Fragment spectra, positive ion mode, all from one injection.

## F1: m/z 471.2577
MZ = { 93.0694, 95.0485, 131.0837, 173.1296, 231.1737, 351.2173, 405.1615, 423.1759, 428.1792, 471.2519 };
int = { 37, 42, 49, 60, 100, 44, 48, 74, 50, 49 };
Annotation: Best ion formula, uncertain: C24H39O9+. A better scan would help confirm this. Retention 3.7 min.

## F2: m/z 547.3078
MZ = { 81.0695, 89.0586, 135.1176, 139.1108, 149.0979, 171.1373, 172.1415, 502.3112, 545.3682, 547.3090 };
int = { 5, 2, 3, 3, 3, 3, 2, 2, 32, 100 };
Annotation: Fragments with one fitting formula: 89.0586 C4H9O2+, 81.0695 C6H9+. Retention 3.8 min.

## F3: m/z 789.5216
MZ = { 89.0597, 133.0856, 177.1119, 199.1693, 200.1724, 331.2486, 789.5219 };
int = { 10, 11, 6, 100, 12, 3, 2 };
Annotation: Best ion formula, uncertain: C38H77O16+. (p = 0.89). Retention 4.0 min.
Peaks:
  89.0597 = C4H9O2+
  133.0856 = C6H13O3+
  177.1119 = C8H17O4+
  199.1693 = C12H23O2+
  789.5219 = precursor

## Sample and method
Organism: Homo sapiens
Mass spectrometer: maXis
Preparation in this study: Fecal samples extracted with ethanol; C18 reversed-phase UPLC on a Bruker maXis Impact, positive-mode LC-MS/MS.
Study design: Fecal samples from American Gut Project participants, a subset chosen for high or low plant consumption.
Run details: extract: ethanol; method: C18 RP-UPLC, Bruker maXis Impact, positive mode; material: feces
Study: AGP high/low plant consumption subset
